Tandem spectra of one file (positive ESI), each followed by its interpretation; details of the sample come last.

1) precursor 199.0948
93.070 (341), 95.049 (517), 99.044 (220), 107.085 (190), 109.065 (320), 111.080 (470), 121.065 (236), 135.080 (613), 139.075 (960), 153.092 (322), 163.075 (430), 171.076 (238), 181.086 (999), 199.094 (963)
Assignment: Fragments with one fitting formula: 171.076 C7H11N2O3+, 121.065 C8H9O+, 111.080 C7H11O+, 109.065 C7H9O+, 107.085 C8H11+, 99.044 C5H7O2+, 95.049 C6H7O+, 93.070 C7H9+. RT = 39 s

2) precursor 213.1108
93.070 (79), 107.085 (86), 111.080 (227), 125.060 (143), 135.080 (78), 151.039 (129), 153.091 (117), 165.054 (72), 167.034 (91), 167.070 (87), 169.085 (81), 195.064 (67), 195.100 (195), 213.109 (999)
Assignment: Losses from the precursor: H2O to 195.100, C2H6O to 167.070, C2H4O2 to 153.091. Fragments with one fitting formula: 125.060 C7H9O2+, 111.080 C7H11O+, 107.085 C8H11+, 93.070 C7H9+. RT = 68 s

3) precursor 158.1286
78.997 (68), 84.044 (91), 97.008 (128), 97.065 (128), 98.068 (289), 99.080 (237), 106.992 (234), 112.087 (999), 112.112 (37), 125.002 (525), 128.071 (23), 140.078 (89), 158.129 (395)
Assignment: Ion formula probably C7H16N3O+. (p = 0.75). RT = 41 s.
Peaks: m/z 158.129 C7H16N3O+ precursor; m/z 112.087 C5H10N3+ (C2H6O lost); m/z 99.080 C6H11O+ (CH5N3 lost); m/z 97.065 C6H9O+ (CH7N3 lost); m/z 84.044 C4H6NO+ (C3H10N2 lost)

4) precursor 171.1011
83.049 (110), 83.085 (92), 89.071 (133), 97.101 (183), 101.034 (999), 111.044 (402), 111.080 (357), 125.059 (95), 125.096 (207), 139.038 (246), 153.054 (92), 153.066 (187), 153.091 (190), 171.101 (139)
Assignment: Ion C9H15O3+, likely [M+H]+ of C9H14O3; structure open. RT = 43 s

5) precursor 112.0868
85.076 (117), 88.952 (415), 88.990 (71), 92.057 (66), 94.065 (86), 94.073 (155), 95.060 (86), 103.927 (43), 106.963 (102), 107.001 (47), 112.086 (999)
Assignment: Ion C5H10N3+, likely [M+H]+ of C5H9N3; structure open. RT = 35 s

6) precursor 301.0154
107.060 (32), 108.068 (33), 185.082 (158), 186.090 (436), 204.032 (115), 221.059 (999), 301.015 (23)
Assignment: Losses from the precursor: SO3 to 221.059. Candidate ion formulas, none certain: C10H10ClN4O3S+, score 0.41. RT = 42 s

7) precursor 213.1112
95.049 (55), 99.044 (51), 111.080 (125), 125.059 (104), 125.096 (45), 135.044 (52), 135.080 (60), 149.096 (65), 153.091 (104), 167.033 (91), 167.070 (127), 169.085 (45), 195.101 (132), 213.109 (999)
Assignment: Losses from the precursor: H2O to 195.101, C2H6O to 167.070, C2H4O2 to 153.091, CH2O2 + H2O to 149.096. Fragments with one fitting formula: 167.070 C9H11O3+, 153.091 C9H13O2+, 149.096 C10H13O+, 125.059 C7H9O2+, 111.080 C7H11O+, 99.044 C5H7O2+, 95.049 C6H7O+. RT = 79 s

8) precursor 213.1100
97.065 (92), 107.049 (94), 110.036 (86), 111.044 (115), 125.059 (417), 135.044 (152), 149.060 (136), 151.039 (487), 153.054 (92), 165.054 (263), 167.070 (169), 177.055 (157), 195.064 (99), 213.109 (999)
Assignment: Ion formula probably C9H18NaO4+. This scan alone may not settle the call. RT = 57 s

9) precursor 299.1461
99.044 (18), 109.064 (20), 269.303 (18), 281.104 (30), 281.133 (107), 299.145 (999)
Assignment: Composition C13H24NaO6+; not identified further. This scan alone may not settle the call. RT = 58 s

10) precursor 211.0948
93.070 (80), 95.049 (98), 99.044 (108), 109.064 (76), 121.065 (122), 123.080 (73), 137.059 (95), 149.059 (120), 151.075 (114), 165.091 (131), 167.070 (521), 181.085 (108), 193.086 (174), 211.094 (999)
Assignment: Ion formula probably C9H16NaO4+. This scan alone may not settle the call. RT = 38 s

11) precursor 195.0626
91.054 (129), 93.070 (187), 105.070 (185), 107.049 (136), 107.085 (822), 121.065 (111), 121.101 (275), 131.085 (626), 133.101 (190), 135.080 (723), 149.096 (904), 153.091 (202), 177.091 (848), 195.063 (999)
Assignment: Ion formula probably C8H12NaO4+. RT = 72 s

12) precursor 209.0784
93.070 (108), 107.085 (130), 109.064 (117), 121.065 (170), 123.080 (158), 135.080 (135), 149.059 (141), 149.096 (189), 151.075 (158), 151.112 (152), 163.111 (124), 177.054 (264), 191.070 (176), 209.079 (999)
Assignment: Ion C9H14NaO4+, likely [M+Na]+ of C9H14O4; structure open. Another ion of the same compound would help confirm this. (p = 0.89). RT = 46 s.
Peaks: m/z 209.079 C9H14NaO4+ precursor; m/z 151.075 C9H11O2+ (H3NaO2 lost); m/z 149.059 C9H9O2+ (H5NaO2 lost); m/z 123.080 C8H11O+ (CH3NaO3 lost); m/z 121.065 C8H9O+ (CH5NaO3 lost); m/z 109.064 C7H9O+; m/z 107.085 C8H11+; m/z 93.070 C7H9+

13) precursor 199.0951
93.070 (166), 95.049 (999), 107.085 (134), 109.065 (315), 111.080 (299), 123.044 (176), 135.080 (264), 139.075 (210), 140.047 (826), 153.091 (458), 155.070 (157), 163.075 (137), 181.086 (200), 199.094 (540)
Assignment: Losses from the precursor: H2O to 181.086, CH2O2 to 153.091, C2H4O2 to 139.075. Fragments with one fitting formula: 155.070 C8H11O3+, 123.044 C7H7O2+, 111.080 C7H11O+, 109.065 C7H9O+, 107.085 C8H11+, 95.049 C6H7O+, 93.070 C7H9+. RT = 61 s

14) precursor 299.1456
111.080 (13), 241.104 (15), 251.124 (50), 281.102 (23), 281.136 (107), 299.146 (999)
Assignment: Ion formula probably C13H24NaO6+. (p = 0.56). RT = 64 s.
Peaks: m/z 299.146 C13H24NaO6+ precursor; m/z 281.136 C13H22NaO5+ (H2O lost); m/z 251.124 C12H20NaO4+ (CH4O2 lost); m/z 241.104 C10H18NaO5+ (C3H6O lost); m/z 111.080 C7H11O+

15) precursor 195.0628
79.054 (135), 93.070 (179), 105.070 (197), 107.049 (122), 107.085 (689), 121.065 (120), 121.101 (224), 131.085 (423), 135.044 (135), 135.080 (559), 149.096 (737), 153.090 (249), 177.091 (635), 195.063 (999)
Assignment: Ion formula probably C8H12NaO4+. RT = 66 s

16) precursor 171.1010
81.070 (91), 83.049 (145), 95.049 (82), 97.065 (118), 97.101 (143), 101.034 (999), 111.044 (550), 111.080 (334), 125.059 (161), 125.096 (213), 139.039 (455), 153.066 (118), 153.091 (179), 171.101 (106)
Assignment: Ion C9H15O3+, likely [M+H]+ of C9H14O3; structure open. (p = 0.87). RT = 37 s.
Peaks: m/z 171.101 C9H15O3+ precursor; m/z 153.091 C9H13O2+ (H2O lost); m/z 125.059 C7H9O2+ (C2H6O lost); m/z 111.080 C7H11O+ (C2H4O2 lost); m/z 111.044 C6H7O2+ (C3H8O lost); m/z 97.101 C7H13+ (C2H2O3 lost); m/z 97.065 C6H9O+ (C3H6O2 lost); m/z 95.049 C6H7O+ (C3H8O2 lost); m/z 83.049 C5H7O+ (C4H8O2 lost); m/z 81.070 C6H9+ (C3H6O3 lost)
Possible structures for C9H14O3 [M+H]+ (probability): 4-hydroxybut-2-enyl 2-methylbut-2-enoate, CC=C(C)C(=O)OCC=CCO, p=16%; 4-hydroxybut-2-enyl 3-methylbut-2-enoate, CC(C)=CC(=O)OCC=CCO, p=6%; other, p=78%

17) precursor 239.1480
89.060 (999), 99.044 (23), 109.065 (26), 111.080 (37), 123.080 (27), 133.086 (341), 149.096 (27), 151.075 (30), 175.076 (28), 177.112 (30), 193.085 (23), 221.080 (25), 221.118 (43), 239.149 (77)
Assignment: Likely pentaethylene glycol, OCCOCCOCCOCCOCCO (C10H22O6, [M+H]+). Likely class: Organooxygen compounds. (p = 0.87). RT = 52 s.
Peaks: m/z 239.149 C10H23O6+ precursor; m/z 133.086 C6H13O3+ (*CCOCCOCCO); m/z 89.060 C4H9O2+ (*CCOCCO)
Possible structures for C10H22O6 [M+H]+ (probability): pentaethylene glycol, OCCOCCOCCOCCOCCO, p=87%; other, p=13%

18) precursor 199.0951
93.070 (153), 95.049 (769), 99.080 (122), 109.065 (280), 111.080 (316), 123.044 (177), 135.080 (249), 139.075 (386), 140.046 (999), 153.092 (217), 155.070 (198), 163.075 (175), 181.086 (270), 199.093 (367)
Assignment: Losses from the precursor: H2O to 181.086, 2 H2O to 163.075, C2H4O2 to 139.075. Fragments with one fitting formula: 155.070 C8H11O3+, 123.044 C7H7O2+, 111.080 C7H11O+, 109.065 C7H9O+, 99.080 C6H11O+, 95.049 C6H7O+, 93.070 C7H9+. RT = 44 s

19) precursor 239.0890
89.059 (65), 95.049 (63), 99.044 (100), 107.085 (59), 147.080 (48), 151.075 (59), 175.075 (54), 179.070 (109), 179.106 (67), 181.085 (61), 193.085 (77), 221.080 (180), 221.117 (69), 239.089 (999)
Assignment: Ion C10H16NaO5+, likely [M+Na]+ of C10H16O5; structure open. This scan alone may not settle the call. (p = 0.83). RT = 74 s.
Peaks: m/z 239.089 C10H16NaO5+ precursor; m/z 179.070 C10H11O3+ (H5NaO2 lost); m/z 151.075 C9H11O2+ (CH5NaO3 lost); m/z 147.080 C10H11O+ (H5NaO4 lost); m/z 107.085 C8H11+; m/z 99.044 C5H7O2+; m/z 95.049 C6H7O+; m/z 89.059 C4H9O2+

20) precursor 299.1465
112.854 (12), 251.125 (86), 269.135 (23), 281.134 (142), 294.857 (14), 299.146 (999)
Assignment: Composition C13H24NaO6+; not identified further. This scan alone may not settle the call. RT = 77 s

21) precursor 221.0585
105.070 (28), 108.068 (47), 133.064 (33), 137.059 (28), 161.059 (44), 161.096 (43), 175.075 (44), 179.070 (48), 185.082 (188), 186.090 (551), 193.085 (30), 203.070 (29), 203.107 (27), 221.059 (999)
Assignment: Ion C10H10ClN4+, likely [M+H]+ of C10H9ClN4; structure open. This scan alone may not settle the call. (p = 0.78). RT = 61 s.
Peaks: m/z 221.059 C10H10ClN4+ precursor; m/z 186.090 C10H10N4+•; m/z 185.082 C10H9N4+ (HCl lost); m/z 105.070 C8H9+

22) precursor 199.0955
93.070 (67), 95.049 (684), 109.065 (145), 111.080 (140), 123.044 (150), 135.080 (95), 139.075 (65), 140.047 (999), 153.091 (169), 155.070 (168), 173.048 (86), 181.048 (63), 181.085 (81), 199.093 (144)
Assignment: Ion C10H15O4+, likely [M+H]+ of C10H14O4; structure open. This scan alone may not settle the call. (p = 0.70). RT = 55 s.
Peaks: m/z 181.085 C10H13O3+ (H2O lost); m/z 155.070 C8H11O3+ (C2H4O lost); m/z 153.091 C9H13O2+ (CH2O2 lost); m/z 140.047 C7H8O3+•; m/z 139.075 C8H11O2+ (C2H4O2 lost); m/z 123.044 C7H7O2+ (C3H8O2 lost); m/z 111.080 C7H11O+ (C3H4O3 lost); m/z 109.065 C7H9O+ (C3H6O3 lost); m/z 95.049 C6H7O+; m/z 93.070 C7H9+

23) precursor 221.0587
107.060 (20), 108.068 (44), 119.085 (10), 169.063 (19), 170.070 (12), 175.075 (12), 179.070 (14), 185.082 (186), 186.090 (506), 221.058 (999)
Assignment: Ion C10H10ClN4+, likely [M+H]+ of C10H9ClN4; structure open. This scan alone may not settle the call. (p = 0.91). RT = 56 s.
Peaks: m/z 221.058 C10H10ClN4+ precursor; m/z 186.090 C10H10N4+•; m/z 185.082 C10H9N4+ (HCl lost)
Possible structures for C10H9ClN4 [M+H]+ (probability): 4-N-(6-chloropyridazin-3-yl)benzene-1,4-diamine, Nc1ccc(Nc2ccc(Cl)nn2)cc1, p=26%; 4-N-(5-chloropyrimidin-2-yl)benzene-1,4-diamine, Nc1ccc(Nc2ncc(Cl)cn2)cc1, p=4%; Nc1ccc(Nc2nccc(Cl)n2)cc1 (in silico), p=3%; other, p=67%

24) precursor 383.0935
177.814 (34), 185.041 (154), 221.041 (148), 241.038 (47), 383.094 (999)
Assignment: Likely COc1cc(C(=O)OC2OC(CO)C(O)C(O)C2O)cc(O)c1OC or a close isomer (C15H20O10, [M+Na]+). (p = 0.76). RT = 54 s.
Peaks: m/z 383.094 C15H20NaO10+ precursor; m/z 221.041 C9H10NaO5+; m/z 185.041 C6H10NaO5+
Possible structures for C15H20O10 [M+Na]+ (probability): Benzoic acid + 1O, 2MeO, O-Hex, COc1cc(C(=O)OC2OC(CO)C(O)C(O)C2O)cc(OC)c1O, p=4%; Glucosyringic acid, COc1cc(C(=O)O)cc(OC)c1OC1OC(CO)C(O)C(O)C1O, p=4%; COc1cc(C(=O)OC2OC(CO)C(O)C(O)C2O)cc(O)c1OC, p=3%; other, p=89%

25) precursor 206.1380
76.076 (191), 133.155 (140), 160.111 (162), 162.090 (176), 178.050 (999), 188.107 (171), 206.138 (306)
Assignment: Composition C9H20NO4+; not identified further. This scan alone may not settle the call. RT = 37 s

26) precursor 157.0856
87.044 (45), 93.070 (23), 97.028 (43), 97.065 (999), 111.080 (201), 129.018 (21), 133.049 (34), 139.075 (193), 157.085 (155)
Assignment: Composition C8H13O3+; not identified further. This scan alone may not settle the call. (p = 0.98). RT = 42 s.
Peaks: m/z 157.085 C8H13O3+ precursor; m/z 139.075 C8H11O2+ (H2O lost); m/z 111.080 C7H11O+ (CH2O2 lost); m/z 97.065 C6H9O+ (C2H4O2 lost); m/z 97.028 C5H5O2+ (C3H8O lost); m/z 87.044 C4H7O2+ (C4H6O lost)

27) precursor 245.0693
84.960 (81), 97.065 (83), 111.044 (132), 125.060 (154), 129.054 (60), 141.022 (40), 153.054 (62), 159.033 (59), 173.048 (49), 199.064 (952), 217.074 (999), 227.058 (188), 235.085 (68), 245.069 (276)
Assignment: Reads as metal adduct ion. (p = 0.85). RT = 50 s

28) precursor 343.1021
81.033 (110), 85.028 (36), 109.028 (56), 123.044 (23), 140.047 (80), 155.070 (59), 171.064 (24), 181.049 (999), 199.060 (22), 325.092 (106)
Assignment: [M+H-H2O]+ of C15H20O10; a weak lead is COc1cc(C(=O)OCC2OC(O)C(O)C(O)C2O)cc(OC)c1O or something close to it. Likely class: Tannins. (p = 0.59). RT = 84 s.
Peaks: m/z 325.092 C15H17O8+ (H2O lost); m/z 181.049 C9H9O4+; m/z 155.070 C8H11O3+; m/z 109.028 C6H5O2+; m/z 81.033 C5H5O+
Possible structures for C15H20O10 [M+H-H2O]+ (probability): COc1cc(C(=O)OCC2OC(O)C(O)C(O)C2O)cc(OC)c1O, p=59%; Benzoic acid + 1O, 2MeO, O-Hex, COc1cc(C(=O)OC2OC(CO)C(O)C(O)C2O)cc(OC)c1O, p=5%; other, p=36%

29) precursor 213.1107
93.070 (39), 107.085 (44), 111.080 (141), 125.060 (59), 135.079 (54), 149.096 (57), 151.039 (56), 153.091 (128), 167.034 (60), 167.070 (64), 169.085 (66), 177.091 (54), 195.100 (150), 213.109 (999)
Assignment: Losses from the precursor: H2O to 195.100, C2H6O to 167.070, C2H4O2 to 153.091, CH2O2 + H2O to 149.096. Fragments with one fitting formula: 149.096 C10H13O+, 125.060 C7H9O2+, 111.080 C7H11O+, 107.085 C8H11+, 93.070 C7H9+. RT = 74 s

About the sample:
Source given for the study: Homo sapiens
MS platform: Q Exactive
Extract: ethanol
Material: surface swab
Setting: house
Dataset: Homechem LCMS data
